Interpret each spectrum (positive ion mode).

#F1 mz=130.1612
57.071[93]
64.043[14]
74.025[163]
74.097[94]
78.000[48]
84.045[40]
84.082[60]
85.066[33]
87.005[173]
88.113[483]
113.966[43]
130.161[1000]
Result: Mass differences fit C3H6 to 88.113, C4H8 to 74.097. Small ions: 88.113 C5H14N+, 74.097 C4H12N+, 57.071 C4H9+. Retention 4.6 min.

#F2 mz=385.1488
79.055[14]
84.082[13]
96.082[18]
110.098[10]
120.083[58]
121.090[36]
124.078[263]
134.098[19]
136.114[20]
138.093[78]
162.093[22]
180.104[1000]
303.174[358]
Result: Best ion formula, uncertain: C16H26NaO9+. This ion alone may not settle the call. Much of the strong signal is not assigned to this ion. Retention 4.6 min.

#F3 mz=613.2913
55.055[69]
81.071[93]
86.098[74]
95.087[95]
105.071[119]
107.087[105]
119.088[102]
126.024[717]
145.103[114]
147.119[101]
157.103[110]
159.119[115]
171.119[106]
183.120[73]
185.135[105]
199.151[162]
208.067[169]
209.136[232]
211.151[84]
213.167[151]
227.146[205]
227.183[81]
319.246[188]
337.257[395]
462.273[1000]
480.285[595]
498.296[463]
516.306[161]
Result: Small ions: 86.098 C5H12N+, 81.071 C6H9+, 55.055 C4H7+. Retention 4.6 min.

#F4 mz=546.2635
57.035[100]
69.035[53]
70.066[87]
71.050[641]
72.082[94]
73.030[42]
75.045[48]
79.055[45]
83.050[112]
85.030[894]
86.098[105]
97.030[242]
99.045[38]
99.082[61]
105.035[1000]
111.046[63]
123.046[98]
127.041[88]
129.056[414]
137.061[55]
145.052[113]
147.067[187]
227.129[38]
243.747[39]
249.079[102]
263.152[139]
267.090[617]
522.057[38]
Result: Small ions: 97.030 C5H5O2+, 85.030 C4H5O2+, 83.050 C5H7O+, 72.082 C4H10N+, 71.050 C4H7O+, 70.066 C4H8N+, 69.035 C4H5O+, 57.035 C3H5O+. Retention 4.6 min.

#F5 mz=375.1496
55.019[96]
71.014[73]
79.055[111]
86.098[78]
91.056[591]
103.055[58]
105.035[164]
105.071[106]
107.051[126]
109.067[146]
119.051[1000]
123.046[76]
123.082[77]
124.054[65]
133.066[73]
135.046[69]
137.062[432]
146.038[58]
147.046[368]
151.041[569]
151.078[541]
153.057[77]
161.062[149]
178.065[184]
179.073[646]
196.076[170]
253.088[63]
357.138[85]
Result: Small ions: 103.055 C8H7+, 86.098 C5H12N+, 79.055 C6H7+, 71.014 C3H3O2+, 55.019 C3H3O+. Retention 4.6 min.

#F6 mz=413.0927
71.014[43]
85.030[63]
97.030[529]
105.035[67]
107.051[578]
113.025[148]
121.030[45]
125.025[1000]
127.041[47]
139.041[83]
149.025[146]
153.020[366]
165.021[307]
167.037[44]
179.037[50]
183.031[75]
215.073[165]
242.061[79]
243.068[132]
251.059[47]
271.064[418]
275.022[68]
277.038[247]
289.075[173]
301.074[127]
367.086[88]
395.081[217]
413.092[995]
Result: Mass differences fit H2O to 395.081. Small ions: 85.030 C4H5O2+. Retention 4.6 min.

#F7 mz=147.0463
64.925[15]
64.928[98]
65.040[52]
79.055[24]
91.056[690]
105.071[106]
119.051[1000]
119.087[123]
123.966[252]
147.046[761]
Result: Mass differences fit CO to 119.051. Small ions: 91.056 C7H7+, 65.040 C5H5+. Retention 4.7 min.

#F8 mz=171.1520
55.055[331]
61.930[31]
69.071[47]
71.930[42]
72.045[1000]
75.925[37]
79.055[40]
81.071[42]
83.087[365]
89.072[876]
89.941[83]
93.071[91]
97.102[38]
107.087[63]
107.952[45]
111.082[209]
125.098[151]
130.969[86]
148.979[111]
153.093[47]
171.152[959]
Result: Small ions: 89.072 C3H9N2O+, 83.087 C6H11+, 72.045 C3H6NO+, 55.055 C4H7+. Retention 4.7 min.

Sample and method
Source: Mus musculus
Acquired on: Q Exactive
Title: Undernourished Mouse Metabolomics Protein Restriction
